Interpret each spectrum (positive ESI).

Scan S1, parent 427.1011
> [133.0284] 235 C8H5O2+
> [147.0438] 58 C9H7O2+
> [161.0232] 1000 C9H5O3+
> [165.0545] 146 C9H9O3+
> [175.0387] 134 C10H7O3+
> [179.0337] 63 C9H7O4+
> [189.0180] 40
> [193.0494] 981 C10H9O4+
> [207.0649] 302 C11H11O4+
> [221.0442] 102 C11H9O5+
> [317.0444] 46
> [351.0862] 40
> [367.0807] 276 C20H15O7+ (C2H4O2 lost)
> [395.0752] 115
Result: Best ion formula, uncertain: C22H19O9+. This scan alone may not settle the call. Eluted at 272 s.

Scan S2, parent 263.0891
> [84.9605] 35
> [90.9774] 25
> [163.0756] 21
> [191.0703] 25
> [199.0095] 28
> [199.0365] 575
> [203.0678] 118 C10H12NaO3+ (C2H4O2 lost)
> [208.0161] 22
> [213.0522] 124
> [217.1229] 37
> [231.0627] 1000 C11H12NaO4+ (CH4O lost)
> [237.9073] 21
> [245.0791] 32
> [263.0906] 54 precursor
Result: Best ion formula, uncertain: C12H16NaO5+. Another ion of the same compound would help confirm this. Eluted at 265 s.

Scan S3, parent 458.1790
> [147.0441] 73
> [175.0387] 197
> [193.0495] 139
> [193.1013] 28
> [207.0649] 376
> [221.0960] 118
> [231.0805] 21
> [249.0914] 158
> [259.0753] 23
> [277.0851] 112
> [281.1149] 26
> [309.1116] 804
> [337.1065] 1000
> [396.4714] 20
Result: Candidate ion formulas, none certain: C18H37NO6PS2+, score 0.11. Eluted at 280 s.

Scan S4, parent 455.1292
> [217.0470] 1000 C10H10NaO4+
> [218.0346] 36
> [221.0785] 80 C10H14NaO4+
> [229.0476] 65 C11H10NaO4+
> [231.0627] 36
> [247.0574] 39
> [248.0662] 58
> [249.0733] 509 C11H14NaO5+
> [396.7219] 30
> [427.1157] 60
> [455.1293] 588 precursor
Result: Ion C22H24NaO9+, likely [M+Na]+ of C22H24O9; structure open. Eluted at 299 s.

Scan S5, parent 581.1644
> [123.0441] 172 C7H7O2+
> [169.0503] 91 C8H9O4+
> [170.0569] 217 C8H10O4+•
> [183.0651] 461 C9H11O4+
> [207.0646] 91 C11H11O4+
> [275.0716] 90
> [301.0490] 92
> [303.0646] 368 C19H11O4+
> [331.0598] 156 C20H11O5+
> [361.0697] 179
> [363.0858] 1000 C21H15O6+
> [371.0763] 101 C19H15O8+
> [381.0959] 237
> [531.1307] 94 C29H23O10+ (CH6O2 lost)
Result: Best ion formula, uncertain: C30H29O12+. Eluted at 262 s.

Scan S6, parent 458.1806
> [147.0438] 59 C9H7O2+
> [175.0391] 197 C10H7O3+
> [193.0492] 135 C10H9O4+
> [207.0646] 396 C11H11O4+
> [221.0957] 130 C16H13O+
> [249.0897] 144
> [277.0862] 138 C18H13O3+ (C6H15NO5 lost)
> [309.1119] 613 C19H17O4+ (C5H11NO4 lost)
> [335.0910] 77
> [337.1068] 1000 C20H17O5+ (C4H11NO3 lost)
> [363.0874] 126 C21H15O6+ (C3H13NO2 lost)
> [384.7883] 43
> [394.1028] 50
> [415.0430] 43
Result: Ion C24H28NO8+, likely [M+NH4]+ of C24H24O8; structure open. This scan alone may not settle the call. Eluted at 286 s.

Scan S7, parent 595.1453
> [181.0493] 240 C9H9O4+
> [195.0651] 137 C10H11O4+
> [339.0852] 20
> [340.0923] 15
> [349.0350] 33
> [356.0540] 33
> [371.0756] 1000 C19H15O8+
> [377.0279] 14
> [385.0911] 23
> [389.1530] 13
> [414.2556] 15
> [460.3030] 14
> [545.1094] 41 C29H21O11+ (CH6O2 lost)
> [563.1260] 14
Result: Best ion formula, uncertain: C30H27O13+. Eluted at 278 s.
Structure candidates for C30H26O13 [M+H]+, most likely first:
  13% COC(=O)c1c(C)c(Cc2c(O)c(C(=O)OC)c(C)c3c2OC(=O)c2c(C)cc(OC)c(C=O)c2O3)c(O)c(C=O)c1O (in silico)
  87% other

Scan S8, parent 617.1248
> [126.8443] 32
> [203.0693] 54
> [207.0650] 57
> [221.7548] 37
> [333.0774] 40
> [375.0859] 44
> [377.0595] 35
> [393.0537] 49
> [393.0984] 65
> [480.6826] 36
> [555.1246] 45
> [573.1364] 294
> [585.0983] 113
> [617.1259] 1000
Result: Best ion formula, uncertain: C30H26NaO13+. This scan alone may not settle the call. Eluted at 297 s.

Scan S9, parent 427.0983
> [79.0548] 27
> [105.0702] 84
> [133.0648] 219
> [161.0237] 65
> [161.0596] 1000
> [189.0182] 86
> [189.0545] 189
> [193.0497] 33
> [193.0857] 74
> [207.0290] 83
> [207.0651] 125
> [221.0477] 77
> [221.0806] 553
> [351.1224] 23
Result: Candidate ion formulas, none certain: C17H19N2O11+, score 0.49; C18H23N2O6S2+, score 0.14. By mass alone: 105.0702 C8H9+. Eluted at 258 s.

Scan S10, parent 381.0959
> [191.0854] 43 C15H11+ (C6H6O7 lost)
> [219.0804] 98 C16H11O+ (C5H6O6 lost)
> [247.0754] 173 C17H11O2+ (C4H6O5 lost)
> [275.0700] 391 C18H11O3+ (C3H6O4 lost)
> [293.0805] 43 C18H13O4+ (C3H4O3 lost)
> [303.0647] 1000 C19H11O4+ (C2H6O3 lost)
> [307.0961] 192 C19H15O4+ (C2H2O3 lost)
> [309.1111] 34
> [321.0752] 50 C19H13O5+ (C2H4O2 lost)
> [331.0594] 257 C20H11O5+ (CH6O2 lost)
> [335.0915] 117 C20H15O5+ (CH2O2 lost)
> [353.1006] 49
> [353.1404] 71
> [363.0856] 644 C21H15O6+ (H2O lost)
Result: Best ion formula, uncertain: C21H17O7+. Eluted at 293 s.

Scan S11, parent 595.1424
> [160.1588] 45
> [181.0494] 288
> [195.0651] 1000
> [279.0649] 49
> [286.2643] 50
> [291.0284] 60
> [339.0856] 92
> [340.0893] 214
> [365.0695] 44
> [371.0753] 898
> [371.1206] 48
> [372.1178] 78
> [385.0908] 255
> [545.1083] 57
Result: Best ion formula, uncertain: C30H27O13+. Eluted at 279 s.

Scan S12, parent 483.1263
> [229.0474] 195 C11H10NaO4+
> [231.0632] 89 C11H12NaO4+
> [245.0423] 83 C11H10NaO5+
> [246.0498] 151 C11H11NaO5+•
> [257.0414] 44 C12H10NaO5+
> [260.0654] 102 C12H13NaO5+•
> [261.0742] 88 C12H14NaO5+
> [389.0989] 53 C21H18NaO6+ (C2H6O4 lost)
> [395.1485] 41
> [407.1104] 62 C21H20NaO7+ (C2H4O3 lost)
> [419.0727] 65
> [439.1371] 180 C22H24NaO8+ (CO2 lost)
> [451.0994] 901 C22H20NaO9+ (CH4O lost)
> [483.1266] 1000 precursor
Result: Best ion formula, uncertain: C23H24NaO10+. Eluted at 268 s.

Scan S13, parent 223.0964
> [103.0546] 105 C8H7+ (C4H8O4 lost)
> [119.0861] 30
> [123.0805] 47 C8H11O+ (C4H4O3 lost)
> [131.0491] 628 C9H7O+ (C3H8O3 lost)
> [135.0809] 32
> [140.9625] 36
> [159.0439] 619 C10H7O2+ (C2H8O2 lost)
> [163.0754] 125 C10H11O2+ (C2H4O2 lost)
> [173.0228] 45
> [177.0544] 792 C10H9O3+ (C2H6O lost)
> [191.0343] 65
> [191.0701] 1000 C11H11O3+ (CH4O lost)
> [193.0859] 51 C11H13O3+ (CH2O lost)
> [223.0978] 194 precursor
Result: Ion C12H15O4+, likely [M+H]+ of C12H14O4; structure open. Eluted at 279 s.
Structure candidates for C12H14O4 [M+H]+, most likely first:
  6% dimethyl 2-benzylpropanedioate, COC(=O)C(Cc1ccccc1)C(=O)OC
  4% dimethyl 3,3a,6,6a-tetrahydropentalene-1,4-dicarboxylate, COC(=O)C1=CCC2C(C(=O)OC)=CCC12
  90% other

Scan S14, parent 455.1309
> [197.0211] 221 C10H6NaO3+
> [198.0281] 183 C10H7NaO3+•
> [199.0364] 117 C10H8NaO3+
> [202.0607] 85
> [229.0468] 1000 C11H10NaO4+
> [229.0692] 59 C8H14NaO6+
> [231.0632] 152 C11H12NaO4+
> [373.0673] 148
> [377.0983] 81
> [405.0937] 294
> [409.1254] 89 C21H22NaO7+ (CH2O2 lost)
> [423.1045] 146 C21H20NaO8+ (CH4O lost)
> [437.1208] 279 C22H22NaO8+ (H2O lost)
> [455.1307] 277 precursor
Result: Best ion formula, uncertain: C22H24NaO9+. Eluted at 279 s.

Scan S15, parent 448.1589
> [91.0546] 11
> [147.0439] 112 C9H7O2+
> [165.0545] 28
> [175.0388] 304 C10H7O3+
> [179.0701] 20
> [193.0494] 288 C10H9O4+
> [207.0650] 1000 C11H11O4+
> [363.0859] 19
Result: Ion C22H26NO9+, likely [M+NH4]+ of C22H22O9; structure open. Eluted at 271 s.
Structure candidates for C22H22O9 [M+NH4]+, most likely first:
  21% COc1cc(C=CC(=O)Oc2c(OC)cc(C=CC(=O)O)cc2OC)cc(OC)c1O
  79% other

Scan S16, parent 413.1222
> [91.0546] 38
> [119.0492] 38
> [147.0438] 409 C9H7O2+
> [165.0544] 100 C9H9O3+
> [175.0387] 666 C10H7O3+
> [179.0701] 33
> [193.0493] 579 C10H9O4+
> [207.0648] 1000 C11H11O4+
> [247.0748] 28
> [275.0694] 47
> [303.0645] 63
> [307.0956] 40
> [335.0907] 132 C20H15O5+ (C2H6O3 lost)
> [363.0855] 49
Result: Best ion formula, uncertain: C22H21O8+. Eluted at 280 s.

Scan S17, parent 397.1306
> [131.0492] 80 C9H7O+
> [159.0439] 497 C10H7O2+
> [175.0386] 98 C10H7O3+
> [189.0546] 326 C11H9O3+
> [190.0623] 218 C11H10O3+•
> [191.0701] 1000 C11H11O3+
> [193.0486] 57
> [207.0648] 82 C11H11O4+ (C11H10O3 lost)
> [249.0907] 44 C17H13O2+ (C5H8O5 lost)
> [277.0850] 47
> [319.0965] 44 C20H15O4+ (C2H6O3 lost)
> [337.1057] 51
> [365.1006] 106
> [397.1278] 45 precursor
Result: Best ion formula, uncertain: C22H21O7+. Eluted at 275 s.

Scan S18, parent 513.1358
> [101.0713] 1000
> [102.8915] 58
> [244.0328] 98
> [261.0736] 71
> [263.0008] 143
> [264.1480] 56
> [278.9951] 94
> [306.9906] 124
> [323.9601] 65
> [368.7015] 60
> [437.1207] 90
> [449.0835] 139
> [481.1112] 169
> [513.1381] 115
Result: Best ion formula, uncertain: C24H26NaO11+. Much of the strong signal is not assigned to this ion. Eluted at 280 s.

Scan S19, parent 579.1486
> [181.0495] 1000 C9H9O4+
> [191.0346] 72 C10H7O4+
> [223.0601] 138 C11H11O5+
> [233.0442] 109 C12H9O5+
> [343.0813] 131 C18H15O7+
> [353.0646] 124
> [355.0799] 190
> [356.0884] 129 C19H16O7+•
> [357.0973] 73 C19H17O7+
> [373.0918] 104 C19H17O8+
> [487.1028] 86 C27H19O9+ (C3H8O3 lost)
> [515.0968] 115 C28H19O10+ (C2H8O2 lost)
> [547.1229] 135 C29H23O11+ (CH4O lost)
> [579.1510] 260 precursor
Result: Ion C30H27O12+, likely [M+H]+ of C30H26O12; structure open. Eluted at 284 s.

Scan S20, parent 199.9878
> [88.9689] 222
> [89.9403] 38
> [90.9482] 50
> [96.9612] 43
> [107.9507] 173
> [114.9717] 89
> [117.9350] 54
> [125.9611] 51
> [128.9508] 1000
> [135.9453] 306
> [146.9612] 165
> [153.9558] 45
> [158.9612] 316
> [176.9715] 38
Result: Reads as inorganic or metal-containing ion. Eluted at 271 s.

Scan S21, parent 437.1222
> [95.0860] 151 C7H11+
> [107.0860] 125 C8H11+
> [176.0427] 125
> [193.0497] 159 C10H9O4+
> [194.0536] 146
> [199.0364] 198 C10H8NaO3+
> [207.0650] 511 C11H11O4+
> [208.0682] 541
> [229.0468] 545 C11H10NaO4+
> [231.0634] 219 C11H12NaO4+
> [387.0841] 156
> [393.0939] 131 C20H18NaO7+ (C2H4O lost)
> [405.0932] 279
> [419.1092] 1000 C22H20NaO7+ (H2O lost)
Result: Ion C22H22NaO8+, likely [M+Na]+ of C22H22O8; structure open. Eluted at 266 s.

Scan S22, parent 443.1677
> [149.0598] 21
> [173.0229] 49
> [177.0546] 95 C10H9O3+
> [191.0340] 28
> [199.0362] 72 C10H8NaO3+
> [201.0521] 30
> [205.0494] 314 C11H9O4+
> [231.0623] 249 C11H12NaO4+
> [233.0787] 27
> [235.0938] 1000 C11H16NaO4+
> [335.0900] 22
> [379.0790] 22
> [411.0670] 70
> [443.1670] 960 precursor
Result: Best ion formula, uncertain: C22H28NaO8+. Another ion of the same compound would help confirm this. Eluted at 283 s.

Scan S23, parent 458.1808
> [147.0437] 75 C9H7O2+
> [165.0546] 24
> [175.0389] 248 C10H7O3+
> [179.0702] 16
> [191.0714] 19
> [193.0494] 236 C10H9O4+
> [207.0651] 1000 C11H11O4+
> [275.0684] 27
> [303.0641] 30
> [309.1140] 20
> [335.0927] 31
> [363.0855] 104 C21H15O6+ (C3H13NO2 lost)
> [381.0971] 24
> [395.1133] 53 C22H19O7+ (C2H9NO lost)
Result: Ion C24H28NO8+, likely [M+NH4]+ of C24H24O8; structure open. This scan alone may not settle the call. Eluted at 303 s.

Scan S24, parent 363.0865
> [90.9771] 463
> [109.1021] 43
> [155.1076] 39
> [155.1432] 70
> [158.9638] 261
> [191.0835] 46
> [219.0813] 49 C16H11O+ (C5H4O5 lost)
> [226.9518] 73
> [247.0752] 134 C17H11O2+ (C4H4O4 lost)
> [275.0701] 277 C18H11O3+ (C3H4O3 lost)
> [303.0648] 1000 C19H11O4+ (C2H4O2 lost)
> [303.0995] 67
> [331.0576] 191
> [363.0861] 521 precursor
Result: Best ion formula, uncertain: C21H15O6+. Possibly formed in the source. Eluted at 287 s.

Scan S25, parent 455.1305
> [197.0209] 268 C10H6NaO3+
> [198.0287] 175 C10H7NaO3+•
> [199.0365] 157 C10H8NaO3+
> [229.0469] 1000 C11H10NaO4+
> [231.0627] 210 C11H12NaO4+
> [247.0582] 38
> [345.0735] 49
> [373.0674] 195
> [377.0999] 108 C20H18NaO6+ (C2H6O3 lost)
> [405.0941] 263
> [409.1240] 47
> [423.1041] 115 C21H20NaO8+ (CH4O lost)
> [437.1204] 363 C22H22NaO8+ (H2O lost)
> [455.1315] 213 precursor
Result: Best ion formula, uncertain: C22H24NaO9+. Eluted at 263 s.

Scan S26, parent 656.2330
> [181.0491] 735 C9H9O4+
> [191.0706] 59 C11H11O3+
> [207.0652] 71 C11H11O4+
> [223.0611] 90 C11H11O5+
> [233.0447] 68 C12H9O5+
> [343.0818] 104 C18H15O7+
> [353.0670] 77 C19H13O7+
> [355.0801] 145
> [356.0881] 107
> [393.0585] 77
> [515.0953] 115
> [529.1121] 59
> [547.1238] 156
> [579.1487] 1000 C30H27O12+ (C3H11NO lost)
Result: Ion C33H38NO13+, likely [M+NH4]+ of C33H34O13; structure open. This scan alone may not settle the call. Eluted at 278 s.

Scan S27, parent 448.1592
> [119.0493] 13
> [147.0439] 120 C9H7O2+
> [165.0545] 28
> [175.0388] 317 C10H7O3+
> [179.0703] 19
> [193.0494] 282 C10H9O4+
> [207.0650] 1000 C11H11O4+
> [363.0856] 28
Result: Ion C22H26NO9+, likely [M+NH4]+ of C22H22O9; structure open. Eluted at 277 s.
Structure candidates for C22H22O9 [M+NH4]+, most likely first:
  21% COc1cc(C=CC(=O)Oc2c(OC)cc(C=CC(=O)O)cc2OC)cc(OC)c1O
  79% other

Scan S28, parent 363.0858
> [90.9770] 241
> [158.9636] 184
> [167.0710] 51
> [191.0865] 39
> [219.0807] 47 C16H11O+ (C5H4O5 lost)
> [245.7978] 39
> [247.0754] 175 C17H11O2+ (C4H4O4 lost)
> [275.0694] 329
> [280.9935] 42
> [303.0648] 1000 C19H11O4+ (C2H4O2 lost)
> [331.0620] 163
> [335.0942] 55
> [360.1703] 39
> [363.0862] 542 precursor
Result: Best ion formula, uncertain: C21H15O6+. Eluted at 275 s.

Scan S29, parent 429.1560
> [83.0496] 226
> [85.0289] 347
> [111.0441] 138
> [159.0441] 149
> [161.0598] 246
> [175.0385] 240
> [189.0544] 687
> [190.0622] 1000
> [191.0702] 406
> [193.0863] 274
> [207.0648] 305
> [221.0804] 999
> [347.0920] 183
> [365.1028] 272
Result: Likely calcium adduct ion: CaC16H34O8Cl+. Eluted at 281 s.

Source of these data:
Species: Stachytarpheta cayennensis
Instrument: Q Exactive
Material: plant
Extract: methanol-water (4:1)
Method: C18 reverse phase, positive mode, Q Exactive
Latitude and longitude as deposited: 21.62 N, 158.01 W
Project: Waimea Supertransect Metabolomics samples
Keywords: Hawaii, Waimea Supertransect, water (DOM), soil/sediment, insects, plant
